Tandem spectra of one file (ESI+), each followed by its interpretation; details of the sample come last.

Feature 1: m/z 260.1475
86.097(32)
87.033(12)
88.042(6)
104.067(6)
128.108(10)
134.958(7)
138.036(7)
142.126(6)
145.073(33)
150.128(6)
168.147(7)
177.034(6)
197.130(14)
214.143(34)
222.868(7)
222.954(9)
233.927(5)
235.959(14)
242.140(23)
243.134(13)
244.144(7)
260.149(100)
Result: Best ion formula, uncertain: C12H22NO5+. A better scan would help confirm this. RT = 32 s

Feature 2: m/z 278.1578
140.108(10) = C8H14NO+
145.074(16)
150.056(8) = C8H8NO2+
202.105(4)
214.142(30) = C11H20NO3+
232.153(5) = C11H22NO4+
242.136(20)
243.138(5)
260.148(100) = C12H22NO5+
261.092(8)
261.152(21)
278.160(8) = C12H24NO6+ precursor
Result: Best ion formula, uncertain: C12H24NO6+. A better scan would help confirm this. Estimated probability 0.67. RT = 34 s

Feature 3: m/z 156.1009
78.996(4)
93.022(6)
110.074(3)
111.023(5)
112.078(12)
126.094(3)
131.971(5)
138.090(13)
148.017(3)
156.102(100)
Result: Best ion formula, uncertain: C8H14NO2+. A better scan would help confirm this. RT = 54 s

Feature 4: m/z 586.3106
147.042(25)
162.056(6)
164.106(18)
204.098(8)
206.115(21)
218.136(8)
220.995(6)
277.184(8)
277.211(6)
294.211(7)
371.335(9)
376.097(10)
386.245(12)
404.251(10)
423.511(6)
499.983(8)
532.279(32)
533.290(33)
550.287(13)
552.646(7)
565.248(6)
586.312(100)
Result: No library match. Formula: undetermined. Precursor loses 2 H2O to 550.287, 3 H2O to 532.279. RT = 167 s

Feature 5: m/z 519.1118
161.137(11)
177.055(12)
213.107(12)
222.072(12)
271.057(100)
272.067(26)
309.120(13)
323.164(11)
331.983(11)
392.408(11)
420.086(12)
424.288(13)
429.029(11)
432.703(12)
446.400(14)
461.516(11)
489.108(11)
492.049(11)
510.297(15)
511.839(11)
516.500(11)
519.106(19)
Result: Ion formula C24H23O13+; adduct and structure open. A better scan would help confirm this. Some main peaks are unassigned, so the spectrum may be mixed. RT = 189 s

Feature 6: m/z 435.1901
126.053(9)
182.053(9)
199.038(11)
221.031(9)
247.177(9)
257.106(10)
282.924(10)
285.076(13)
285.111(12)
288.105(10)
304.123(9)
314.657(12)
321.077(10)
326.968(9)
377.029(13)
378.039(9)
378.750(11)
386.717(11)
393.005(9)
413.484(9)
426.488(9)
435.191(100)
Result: Best ion formula, uncertain: C23H28N2NaO5+. Another ion of the same compound would help confirm this. RT = 195 s

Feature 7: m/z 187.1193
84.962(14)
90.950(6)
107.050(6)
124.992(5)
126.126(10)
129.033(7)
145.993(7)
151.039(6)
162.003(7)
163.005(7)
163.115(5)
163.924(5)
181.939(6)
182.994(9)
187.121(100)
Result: Best ion formula, uncertain: C10H16N2Na+. Another ion of the same compound would help confirm this. RT = 244 s

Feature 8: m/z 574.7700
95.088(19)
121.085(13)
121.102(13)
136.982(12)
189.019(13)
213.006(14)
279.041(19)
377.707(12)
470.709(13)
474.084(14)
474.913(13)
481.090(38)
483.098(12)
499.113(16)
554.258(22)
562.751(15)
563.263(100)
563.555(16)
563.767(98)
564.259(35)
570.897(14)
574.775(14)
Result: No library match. Formula: undetermined. Fragments with one fitting formula: 121.102 C9H13+, 121.085 C5H13O3+. RT = 297 s

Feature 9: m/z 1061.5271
181.006(11)
263.142(9)
264.179(7)
302.083(7)
350.924(7)
369.274(6) = C23H38NaO2+
385.116(9) = C17H21O10+
477.122(44)
478.122(7)
479.132(7)
495.138(8)
597.344(7)
657.865(7)
673.341(6)
683.771(8)
684.265(7)
690.957(6)
832.953(6)
885.962(6)
965.352(6)
1039.926(7)
1061.528(100) = C53H82NaO20+ precursor
Result: Best ion formula, uncertain: C53H82NaO20+. A better scan would help confirm this. Estimated probability 0.86. RT = 300 s.
Chance of each structure for C53H82O20 [M+Na]+: 3-Rha(1-2)Ara(1-2)GluA-22-DDMP Soyasaponenol B (NMR), CC1=C(O)C(=O)CC(OC2CC(C)(C)CC3C4=CCC5C6(C)CCC(OC7OC(C(=O)O)C(O)C(O)C7OC7OCC(O)C(O)C7OC7OC(C)C(O)C(O)C7O)C(C)(CO)C6CCC5(C)C4(C)CCC23C)O1 0.18; something else 0.82

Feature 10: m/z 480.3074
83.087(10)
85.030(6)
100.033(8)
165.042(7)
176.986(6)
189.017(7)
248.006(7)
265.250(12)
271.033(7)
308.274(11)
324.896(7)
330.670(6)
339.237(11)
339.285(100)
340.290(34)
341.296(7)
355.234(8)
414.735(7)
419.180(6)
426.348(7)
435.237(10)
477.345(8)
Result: Ion formula C23H47NO7P+; adduct and structure open. RT = 352 s

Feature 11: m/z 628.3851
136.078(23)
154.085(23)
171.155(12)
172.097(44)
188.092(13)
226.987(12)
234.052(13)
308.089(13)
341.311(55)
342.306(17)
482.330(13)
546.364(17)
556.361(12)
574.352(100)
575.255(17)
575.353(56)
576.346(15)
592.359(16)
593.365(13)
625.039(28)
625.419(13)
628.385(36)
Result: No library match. Formula: undetermined. Precursor loses 3 H2O to 574.352, C6H10O4 to 482.330. RT = 393 s

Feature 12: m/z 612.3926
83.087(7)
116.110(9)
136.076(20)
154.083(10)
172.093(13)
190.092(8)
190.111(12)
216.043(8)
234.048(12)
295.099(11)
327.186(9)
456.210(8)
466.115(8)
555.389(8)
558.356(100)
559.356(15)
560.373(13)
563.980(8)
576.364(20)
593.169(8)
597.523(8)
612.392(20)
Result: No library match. Formula: undetermined. RT = 407 s

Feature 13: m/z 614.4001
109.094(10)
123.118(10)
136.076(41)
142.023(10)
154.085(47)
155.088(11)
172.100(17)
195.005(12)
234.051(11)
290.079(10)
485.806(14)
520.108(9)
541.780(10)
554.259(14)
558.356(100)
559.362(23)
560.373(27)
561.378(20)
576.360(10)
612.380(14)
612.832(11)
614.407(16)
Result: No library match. Formula: undetermined. Fragments with one fitting formula: 123.118 C9H15+. RT = 413 s

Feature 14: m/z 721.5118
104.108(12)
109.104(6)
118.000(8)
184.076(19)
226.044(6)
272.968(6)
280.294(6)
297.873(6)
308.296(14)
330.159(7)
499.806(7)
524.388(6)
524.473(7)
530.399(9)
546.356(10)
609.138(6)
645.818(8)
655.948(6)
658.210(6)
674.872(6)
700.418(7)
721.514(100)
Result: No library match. Formula: undetermined. Fragments with one fitting formula: 104.108 C5H14NO+. RT = 418 s

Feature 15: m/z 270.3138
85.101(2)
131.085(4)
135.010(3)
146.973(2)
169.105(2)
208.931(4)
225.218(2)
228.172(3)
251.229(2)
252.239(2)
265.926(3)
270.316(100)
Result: Best ion formula, uncertain: C18H40N+. A better scan would help confirm this. RT = 421 s

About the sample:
Organism or sample type: Homo sapiens
MS platform: impact
Sample metadata: material: feces; time: day 0; extract: ethanol-water (9:1); clinical group: healthy; method: C18 reverse phase, ESI positive, Maxis Impact HD
Dataset: Malawi Legume Study
Repository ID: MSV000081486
